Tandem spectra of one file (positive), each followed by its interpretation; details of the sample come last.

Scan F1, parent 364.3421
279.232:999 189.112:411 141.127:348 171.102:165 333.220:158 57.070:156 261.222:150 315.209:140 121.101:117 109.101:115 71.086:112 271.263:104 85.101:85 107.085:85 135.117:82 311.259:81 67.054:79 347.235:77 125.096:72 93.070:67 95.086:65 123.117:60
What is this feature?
By mass alone: 141.127 C9H17O+, 135.117 C10H15+, 125.096 C8H13O+, 123.117 C9H15+, 109.101 C8H13+, 107.085 C8H11+, 95.086 C7H11+, 93.070 C7H9+, 85.101 C6H13+, 71.086 C5H11+, 67.054 C5H7+, 57.070 C4H9+. Retention time: 25.1 min.

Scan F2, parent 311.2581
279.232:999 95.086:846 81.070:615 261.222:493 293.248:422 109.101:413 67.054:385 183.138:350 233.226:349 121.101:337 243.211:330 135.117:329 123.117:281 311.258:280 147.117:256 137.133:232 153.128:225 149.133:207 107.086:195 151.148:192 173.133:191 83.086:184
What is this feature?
Tentatively the lipid FA 18:2;O methyl ester (C19H34O3, [M+H]+). (p = 0.51). Retention time: 25.2 min.
Fragment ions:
- m/z 67.054 C5H7+
- m/z 81.070 C6H9+
- m/z 83.086 C6H11+
- m/z 95.086 C7H11+
- m/z 107.086 C8H11+
- m/z 109.101 C8H13+
- m/z 123.117 C9H15+ loss of C10H20O3
- m/z 135.117 C10H15+ loss of C9H20O3
- m/z 137.133 C10H17+ loss of C9H18O3
- m/z 147.117 C11H15+ loss of C8H20O3
- m/z 149.133 C11H17+ loss of C8H18O3
- m/z 151.148 C11H19+ loss of C8H16O3
- m/z 153.128 C10H17O+ loss of C9H18O2
- m/z 183.138 C11H19O2+ loss of C8H16O
- m/z 233.226 C17H29+ loss of C2H6O3
- m/z 243.211 C18H27+ loss of CH8O3
- m/z 261.222 C18H29O+ loss of CH6O2
- m/z 279.232 C18H31O2+ loss of CH4O
- m/z 293.248 C19H33O2+ loss of H2O
- m/z 311.258 C19H35O3+ precursor

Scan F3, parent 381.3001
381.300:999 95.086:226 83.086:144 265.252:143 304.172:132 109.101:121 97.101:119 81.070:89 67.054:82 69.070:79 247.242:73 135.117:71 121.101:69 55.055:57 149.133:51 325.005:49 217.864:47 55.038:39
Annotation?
Ion formula C23H41O4+; adduct and structure open. This scan alone may not settle the call. (p = 0.97). Retention time: 25.4 min.
Fragment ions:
- m/z 55.055 C4H7+
- m/z 67.054 C5H7+
- m/z 69.070 C5H9+
- m/z 81.070 C6H9+
- m/z 83.086 C6H11+
- m/z 95.086 C7H11+
- m/z 97.101 C7H13+
- m/z 109.101 C8H13+
- m/z 135.117 C10H15+
- m/z 149.133 C11H17+
- m/z 247.242 C18H31+ loss of C5H10O4
- m/z 265.252 C18H33O+ loss of C5H8O3
- m/z 381.300 C23H41O4+ precursor

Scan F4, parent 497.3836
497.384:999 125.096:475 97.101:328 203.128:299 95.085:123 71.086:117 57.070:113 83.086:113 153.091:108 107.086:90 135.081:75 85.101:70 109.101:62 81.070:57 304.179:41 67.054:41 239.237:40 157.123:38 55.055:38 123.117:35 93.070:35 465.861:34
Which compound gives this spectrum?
Best ion formula, uncertain: C29H53O6+. Retention time: 25.4 min.
Fragment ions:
- m/z 55.055 C4H7+
- m/z 57.070 C4H9+
- m/z 67.054 C5H7+
- m/z 71.086 C5H11+
- m/z 81.070 C6H9+
- m/z 83.086 C6H11+
- m/z 85.101 C6H13+
- m/z 93.070 C7H9+
- m/z 95.085 C7H11+
- m/z 97.101 C7H13+
- m/z 107.086 C8H11+
- m/z 109.101 C8H13+
- m/z 123.117 C9H15+
- m/z 125.096 C8H13O+
- m/z 135.081 C9H11O+
- m/z 153.091 C9H13O2+
- m/z 157.123 C9H17O2+
- m/z 203.128 C10H19O4+
- m/z 239.237 C16H31O+
- m/z 497.384 C29H53O6+ precursor

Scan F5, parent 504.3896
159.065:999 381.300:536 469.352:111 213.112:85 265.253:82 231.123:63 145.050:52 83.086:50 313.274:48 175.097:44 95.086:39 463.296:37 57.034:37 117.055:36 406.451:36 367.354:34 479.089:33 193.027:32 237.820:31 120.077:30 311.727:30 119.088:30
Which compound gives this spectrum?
Losses from the precursor: H2O + NH3 to 469.352. By mass alone: 159.065 C7H11O4+, 145.050 C6H9O4+, 83.086 C6H11+. Tentative formulas, best first: C27H54NO7+, score 0.49. Retention time: 25.7 min.

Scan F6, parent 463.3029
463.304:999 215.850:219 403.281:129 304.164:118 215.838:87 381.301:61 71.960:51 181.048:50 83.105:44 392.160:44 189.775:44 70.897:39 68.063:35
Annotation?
Best ion formula, uncertain: C25H44NaO6+. Retention time: 26.1 min.

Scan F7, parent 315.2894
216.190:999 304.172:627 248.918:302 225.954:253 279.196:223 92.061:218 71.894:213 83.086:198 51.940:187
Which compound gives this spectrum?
Best ion formula, uncertain: C19H39O3+. Another ion of the same compound would help confirm this. Retention time: 27.1 min.

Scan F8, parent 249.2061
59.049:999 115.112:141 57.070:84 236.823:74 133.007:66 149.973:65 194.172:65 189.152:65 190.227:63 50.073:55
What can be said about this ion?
Tentative formulas, best first: C13H29O4+, score 0.80. Top candidate: [M+H]+ of C13H28O4. Assuming C13H29O4+: main product ions: 115.112 C7H15O+, 59.049 C3H7O+, 57.070 C4H9+. Retention time: 27.1 min.

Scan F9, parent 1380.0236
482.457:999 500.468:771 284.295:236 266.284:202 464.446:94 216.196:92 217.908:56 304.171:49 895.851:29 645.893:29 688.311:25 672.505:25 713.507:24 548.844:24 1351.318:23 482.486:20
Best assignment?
Tentatively the lipid HexCer 31:1;O4 (C37H71NO10, [2M+H]+). Another ion of the same compound would help confirm this. (p = 0.67). Retention time: 28.5 min.
Fragment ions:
- m/z 216.196 C12H26NO2+
- m/z 266.284 C18H36N+
- m/z 284.295 C18H38NO+
- m/z 304.171 C21H22NO+
- m/z 464.446 C30H58NO2+
- m/z 482.457 C30H60NO3+
- m/z 500.468 C30H62NO4+

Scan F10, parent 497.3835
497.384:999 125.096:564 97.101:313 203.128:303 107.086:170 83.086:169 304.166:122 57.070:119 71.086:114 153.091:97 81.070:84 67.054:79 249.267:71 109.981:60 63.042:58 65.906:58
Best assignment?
Best ion formula, uncertain: C29H53O6+. Retention time: 28.7 min.
Fragment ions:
- m/z 57.070 C4H9+
- m/z 67.054 C5H7+
- m/z 71.086 C5H11+
- m/z 81.070 C6H9+
- m/z 83.086 C6H11+
- m/z 97.101 C7H13+
- m/z 107.086 C8H11+
- m/z 125.096 C8H13O+
- m/z 153.091 C9H13O2+
- m/z 203.128 C10H19O4+
- m/z 497.384 C29H53O6+ precursor

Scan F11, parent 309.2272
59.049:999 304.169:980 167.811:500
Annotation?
Best ion formula, uncertain: C15H33O6+. Retention time: 29.1 min.

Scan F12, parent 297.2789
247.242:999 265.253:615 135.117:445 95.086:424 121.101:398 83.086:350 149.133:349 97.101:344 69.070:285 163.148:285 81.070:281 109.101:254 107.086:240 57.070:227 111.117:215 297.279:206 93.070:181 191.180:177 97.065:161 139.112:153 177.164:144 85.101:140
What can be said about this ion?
Likely formula C19H36O2 ([M+H]+, ion C19H37O2+). (p = 0.84). Retention time: 30.7 min.
Fragment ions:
- m/z 57.070 C4H9+
- m/z 69.070 C5H9+
- m/z 81.070 C6H9+
- m/z 83.086 C6H11+
- m/z 85.101 C6H13+
- m/z 93.070 C7H9+
- m/z 95.086 C7H11+
- m/z 97.065 C6H9O+
- m/z 97.101 C7H13+
- m/z 107.086 C8H11+ loss of C11H26O2
- m/z 109.101 C8H13+ loss of C11H24O2
- m/z 111.117 C8H15+ loss of C11H22O2
- m/z 135.117 C10H15+ loss of C9H22O2
- m/z 139.112 C9H15O+ loss of C10H22O
- m/z 149.133 C11H17+ loss of C8H20O2
- m/z 163.148 C12H19+ loss of C7H18O2
- m/z 247.242 C18H31+ loss of CH6O2
- m/z 265.253 C18H33O+ loss of CH4O
- m/z 297.279 C19H37O2+ precursor

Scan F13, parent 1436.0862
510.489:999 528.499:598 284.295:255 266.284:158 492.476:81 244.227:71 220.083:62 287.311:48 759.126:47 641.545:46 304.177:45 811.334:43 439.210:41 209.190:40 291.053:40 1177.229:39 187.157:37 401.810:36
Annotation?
Tentatively CCCCCCCCCCCCCCCC(O)C(COC1OC(C(=O)O)C(O)C(O)C1O)NC(=O)C(O)CCCCCCCCCCCCC or a related isomer (C39H75NO10, [2M+H]+). Class: Sphingolipids. Another ion of the same compound would help confirm this. (p = 0.51). Retention time: 32.2 min.
Fragment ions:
- m/z 209.190 C14H25O+
- m/z 244.227 C14H30NO2+
- m/z 266.284 C18H36N+
- m/z 284.295 C18H38NO+
- m/z 304.177 C14H26NO6+
- m/z 510.489 C32H64NO3+

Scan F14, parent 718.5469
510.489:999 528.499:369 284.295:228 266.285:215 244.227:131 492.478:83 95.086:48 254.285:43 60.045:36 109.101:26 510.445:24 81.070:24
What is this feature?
Likely formula C39H75NO10 ([M+H]+, ion C39H76NO10+). Class: Sphingolipids. (p = 0.93). Retention time: 32.3 min.
Chance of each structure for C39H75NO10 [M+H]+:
- CCCCCCCCCCCCCCCC(O)C(COC1OC(C(=O)OC)C(O)C(O)C1O)NC(=O)C(O)CCCCCCCCCCCC, p=16%
- something else, p=84%
Fragment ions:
- m/z 95.086 C7H11+
- m/z 244.227 C14H30NO2+
- m/z 254.285 C17H36N+
- m/z 266.285 C18H36N+
- m/z 284.295 C18H38NO+
- m/z 492.478 C32H62NO2+
- m/z 510.489 C32H64NO3+
- m/z 528.499 C32H66NO4+ loss of C7H10O6

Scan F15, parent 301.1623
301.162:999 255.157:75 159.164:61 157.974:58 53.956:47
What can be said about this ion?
Best ion formula, uncertain: C13H26NaO6+. Retention time: 34.4 min.

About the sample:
Listed for the study as a whole: Synechococcus, environmental samples
MS platform: Q Exactive HF
Preparation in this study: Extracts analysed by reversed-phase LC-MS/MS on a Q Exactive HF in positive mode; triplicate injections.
Method: positive mode LC-MS/MS, Q Exactive HF
Material: algae extract
Study: DOM Interlab-LCMS 2021 - Lab24
